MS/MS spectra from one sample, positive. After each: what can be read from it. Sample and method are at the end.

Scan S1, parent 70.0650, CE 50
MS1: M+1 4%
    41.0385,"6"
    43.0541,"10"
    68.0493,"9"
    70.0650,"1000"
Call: Ion formula C4H8N+; adduct and structure open. May be an in-source fragment. Elutes at 9.4 min.
Annotated peaks: 41.0385 C3H5+; 43.0541 C3H7+; 70.0650 precursor

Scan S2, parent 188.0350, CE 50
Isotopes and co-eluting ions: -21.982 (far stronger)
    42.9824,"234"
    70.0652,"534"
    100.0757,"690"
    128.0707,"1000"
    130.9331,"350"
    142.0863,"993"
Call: Ion formula C5H11NNaO3S+; adduct and structure open. This ion alone may not settle the call. Much of the strong signal is not assigned to this ion. Elutes at 9.5 min.

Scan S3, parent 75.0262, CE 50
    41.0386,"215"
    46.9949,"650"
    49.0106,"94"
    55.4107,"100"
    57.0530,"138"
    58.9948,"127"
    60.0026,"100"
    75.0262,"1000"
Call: Ion formula probably C3H7S+. May be an in-source fragment. Elutes at 9.5 min.
Annotated peaks: 41.0386 C3H5+; 46.9949 CH3S+; 49.0106 CH5S+; 58.9948 C2H3S+; 75.0262 precursor

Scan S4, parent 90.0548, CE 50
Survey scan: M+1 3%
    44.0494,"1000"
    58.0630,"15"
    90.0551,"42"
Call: [M+H]+ of C3H7NO2; best candidate, uncertain: Alanine, CC(N)C(=O)O. Class: Carboxylic acids and derivatives. Elutes at 9.4 min.
Annotated peaks: 44.0494 C2H6N+; 90.0551 precursor
Chance of each structure for C3H7NO2 [M+H]+: Alanine, CC(N)C(=O)O, p=0.51; Sarcosine, CNCC(=O)O, p=0.13; other, p=0.36

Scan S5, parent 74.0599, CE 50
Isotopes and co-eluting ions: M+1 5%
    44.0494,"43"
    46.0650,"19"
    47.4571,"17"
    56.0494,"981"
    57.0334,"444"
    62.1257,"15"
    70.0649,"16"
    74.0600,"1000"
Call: C3H8NO+; most likely C3H7NO as [M+H]+. No structure assigned. Elutes at 9.4 min.
Annotated peaks: 44.0494 C2H6N+; 56.0494 C3H6N+; 57.0334 C3H5O+; 74.0600 precursor
Chance of each structure for C3H7NO [M+H]+: Aminoacetone, CC(=O)CN, p=0.16; Propanamide, CCC(N)=O, p=0.04; other, p=0.80

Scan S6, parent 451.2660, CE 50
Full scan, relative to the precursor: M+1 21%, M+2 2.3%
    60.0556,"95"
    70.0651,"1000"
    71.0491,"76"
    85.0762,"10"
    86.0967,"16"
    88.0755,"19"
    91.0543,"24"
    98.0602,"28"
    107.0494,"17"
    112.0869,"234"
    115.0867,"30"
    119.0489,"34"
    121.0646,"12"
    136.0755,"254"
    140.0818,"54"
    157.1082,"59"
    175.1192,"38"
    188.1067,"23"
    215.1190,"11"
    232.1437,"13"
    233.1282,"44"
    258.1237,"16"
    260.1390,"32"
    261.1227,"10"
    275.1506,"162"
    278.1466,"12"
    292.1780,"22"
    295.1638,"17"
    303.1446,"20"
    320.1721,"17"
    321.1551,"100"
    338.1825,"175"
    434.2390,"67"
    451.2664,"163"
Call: [M+H]+ of C21H34N6O5; a weak lead is Arg-Tyr-Ile, CCC(C)C(NC(=O)C(Cc1ccc(O)cc1)NC(=O)C(N)CCCN=C(N)N)C(=O)O or something close to it. Class: Polypeptides. Elutes at 9.5 min.
Annotated peaks: 70.0651 C4H8N+; 71.0491 C4H7O+; 112.0869 C5H10N3+; 136.0755 C8H10NO+; 140.0818 C6H10N3O+; 157.1082 C6H13N4O+; 233.1282 C13H17N2O2+; 275.1506 C14H19N4O2+; 321.1551 C15H21N4O4+; 338.1825 C15H24N5O4+; 434.2390 C21H32N5O5+; 451.2664 precursor

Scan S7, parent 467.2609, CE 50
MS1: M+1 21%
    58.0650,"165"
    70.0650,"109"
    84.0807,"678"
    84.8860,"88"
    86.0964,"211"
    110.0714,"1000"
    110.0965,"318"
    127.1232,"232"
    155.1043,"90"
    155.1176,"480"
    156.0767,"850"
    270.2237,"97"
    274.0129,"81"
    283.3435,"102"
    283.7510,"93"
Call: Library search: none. Tentative formulas, best first: C21H35N6O6+ (80% of fragment height). The first would be C21H34N6O6 as [M+H]+. If C21H35N6O6+: peaks explained: 156.0767 C6H10N3O2+, 155.1176 C8H15N2O+, 127.1232 C7H15N2+, 110.0965 C7H12N+, 110.0714 C5H8N3+, 86.0964 C5H12N+, 84.0807 C5H10N+, 70.0650 C4H8N+, 58.0650 C3H8N+. Elutes at 9.5 min.

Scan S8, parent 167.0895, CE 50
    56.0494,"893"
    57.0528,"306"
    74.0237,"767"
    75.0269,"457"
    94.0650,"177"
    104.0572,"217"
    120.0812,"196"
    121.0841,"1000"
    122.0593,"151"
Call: Ion formula C9H12NO2+; adduct and structure open. Class: Carboxylic acids and derivatives. The selected precursor is its M+1 isotope peak. The spectrum may be mixed. Elutes at 9.5 min.

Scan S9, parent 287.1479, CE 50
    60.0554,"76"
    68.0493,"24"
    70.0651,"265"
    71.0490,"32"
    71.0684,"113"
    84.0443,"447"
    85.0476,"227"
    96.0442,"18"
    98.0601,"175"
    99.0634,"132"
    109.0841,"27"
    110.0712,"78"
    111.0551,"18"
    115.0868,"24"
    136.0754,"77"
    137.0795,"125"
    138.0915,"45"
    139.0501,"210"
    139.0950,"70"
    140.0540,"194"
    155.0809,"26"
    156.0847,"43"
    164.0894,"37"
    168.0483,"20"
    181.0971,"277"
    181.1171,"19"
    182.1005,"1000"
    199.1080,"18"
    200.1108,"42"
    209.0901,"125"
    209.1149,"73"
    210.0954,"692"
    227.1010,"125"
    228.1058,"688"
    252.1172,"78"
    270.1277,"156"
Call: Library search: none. No confident formula. Low-mass fragments fit 139.0501 C6H7N2O2+, 136.0754 C8H10NO+, 110.0712 C5H8N3+, 98.0601 C5H8NO+, 84.0443 C4H6NO+, 70.0651 C4H8N+. Possible markers: 84.0443 (glutamate or glutamine fragment), 70.0651 (proline immonium). The spectrum may be mixed. Elutes at 9.4 min.

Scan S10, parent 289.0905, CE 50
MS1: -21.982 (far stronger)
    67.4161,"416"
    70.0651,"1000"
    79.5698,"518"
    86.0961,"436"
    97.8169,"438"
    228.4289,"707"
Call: Ion formula probably C11H14N4NaO4+. This scan alone may not settle the call. Much of the strong signal is not assigned to this ion. Elutes at 9.5 min.

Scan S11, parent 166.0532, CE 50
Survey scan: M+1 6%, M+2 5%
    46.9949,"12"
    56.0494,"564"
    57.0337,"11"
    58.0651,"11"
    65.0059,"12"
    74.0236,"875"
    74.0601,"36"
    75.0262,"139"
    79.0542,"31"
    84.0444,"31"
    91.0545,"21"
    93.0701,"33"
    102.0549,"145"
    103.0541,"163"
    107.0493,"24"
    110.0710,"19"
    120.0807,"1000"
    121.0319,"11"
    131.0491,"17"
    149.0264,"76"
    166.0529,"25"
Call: Ion formula C5H12NO3S+; adduct and structure open. Class: Carboxylic acids and derivatives. Elutes at 9.4 min.
Annotated peaks: 56.0494 C3H6N+; 74.0236 C2H4NO2+; 102.0549 C4H8NO2+; 149.0264 C5H9O3S+; 166.0529 precursor

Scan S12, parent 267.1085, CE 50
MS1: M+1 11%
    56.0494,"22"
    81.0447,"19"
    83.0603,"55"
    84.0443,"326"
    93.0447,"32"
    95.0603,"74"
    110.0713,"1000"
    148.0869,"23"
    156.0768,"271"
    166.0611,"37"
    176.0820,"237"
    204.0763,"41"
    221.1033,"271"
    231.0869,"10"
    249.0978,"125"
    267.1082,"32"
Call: [M+H]+ of C11H14N4O4; a weak lead is O=C1CCC(C(=O)NC(Cc2cnc[nH]2)C(=O)O)N1 or something close to it. Class: Carboxylic acids and derivatives. Elutes at 9.4 min.
Annotated peaks: 83.0603 C4H7N2+; 84.0443 C4H6NO+; 95.0603 C5H7N2+; 110.0713 C5H8N3+; 156.0768 C6H10N3O2+; 176.0820 C9H10N3O+; 204.0763 C10H10N3O2+; 221.1033 C10H13N4O2+; 249.0978 C11H13N4O3+; 267.1082 precursor
Chance of each structure for C11H14N4O4 [M+H]+: O=C1CCC(C(=O)NC(Cc2cnc[nH]2)C(=O)O)N1, p=0.37; other, p=0.63

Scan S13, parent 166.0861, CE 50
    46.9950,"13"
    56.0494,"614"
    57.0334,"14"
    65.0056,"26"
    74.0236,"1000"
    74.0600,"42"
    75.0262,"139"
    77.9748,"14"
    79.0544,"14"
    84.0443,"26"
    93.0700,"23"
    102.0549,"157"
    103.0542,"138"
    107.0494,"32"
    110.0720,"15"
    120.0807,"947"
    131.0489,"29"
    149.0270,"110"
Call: [M+H]+ of C9H11NO2, probably Phenylalanine, NC(Cc1ccccc1)C(=O)O. Class: Carboxylic acids and derivatives. The spectrum may be mixed. Elutes at 9.4 min.
Annotated peaks: 56.0494 C3H6N+; 74.0236 C2H4NO2+; 74.0600 C3H8NO+; 102.0549 C4H8NO2+; 103.0542 C8H7+; 120.0807 C8H10N+ phenylalanine immonium
Chance of each structure for C9H11NO2 [M+H]+: Phenylalanine, NC(Cc1ccccc1)C(=O)O, p=0.85; other, p=0.15

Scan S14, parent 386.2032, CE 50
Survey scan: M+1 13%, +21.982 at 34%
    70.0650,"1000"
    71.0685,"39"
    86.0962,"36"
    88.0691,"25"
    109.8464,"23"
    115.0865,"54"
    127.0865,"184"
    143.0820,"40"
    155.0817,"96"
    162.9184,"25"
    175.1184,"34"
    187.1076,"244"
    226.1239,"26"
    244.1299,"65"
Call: C16H28N5O6+; most likely C16H27N5O6 as [M+H]+. No structure assigned. Class: Polypeptides. Elutes at 9.4 min.
Annotated peaks: 70.0650 C4H8N+; 115.0865 C5H11N2O+; 127.0865 C6H11N2O+; 143.0820 C6H11N2O2+; 155.0817 C7H11N2O2+; 187.1076 C8H15N2O3+; 244.1299 C10H18N3O4+
Chance of each structure for C16H27N5O6 [M+H]+: CC(N)C(=O)NC(C)C(=O)NCC(=O)N1CCCC1C(=O)NC(C)C(=O)O (in silico), p=0.17; other, p=0.83

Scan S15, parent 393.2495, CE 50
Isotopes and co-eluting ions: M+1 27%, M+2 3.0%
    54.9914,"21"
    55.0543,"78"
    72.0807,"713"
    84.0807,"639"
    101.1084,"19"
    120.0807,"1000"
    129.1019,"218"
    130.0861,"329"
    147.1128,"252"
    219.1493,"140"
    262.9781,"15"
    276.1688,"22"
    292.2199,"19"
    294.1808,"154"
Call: [M+H]+ of C20H32N4O4; a weak lead is valylphenylalanyllysine, CC(C)C(N)C(=O)NC(Cc1ccccc1)C(=O)NC(CCCCN)C(=O)O or something close to it. Class: Polypeptides. Elutes at 9.5 min.
Annotated peaks: 55.0543 C4H7+; 72.0807 C4H10N+; 84.0807 C5H10N+; 120.0807 C8H10N+; 129.1019 C6H13N2O+; 130.0861 C6H12NO2+; 147.1128 C6H15N2O2+; 219.1493 C13H19N2O+; 294.1808 C15H24N3O3+
Chance of each structure for C20H32N4O4 [M+H]+: valylphenylalanyllysine, CC(C)C(N)C(=O)NC(Cc1ccccc1)C(=O)NC(CCCCN)C(=O)O, p=0.69; other, p=0.31

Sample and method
Instrument: Thermo Orbitrap Exploris 240
Run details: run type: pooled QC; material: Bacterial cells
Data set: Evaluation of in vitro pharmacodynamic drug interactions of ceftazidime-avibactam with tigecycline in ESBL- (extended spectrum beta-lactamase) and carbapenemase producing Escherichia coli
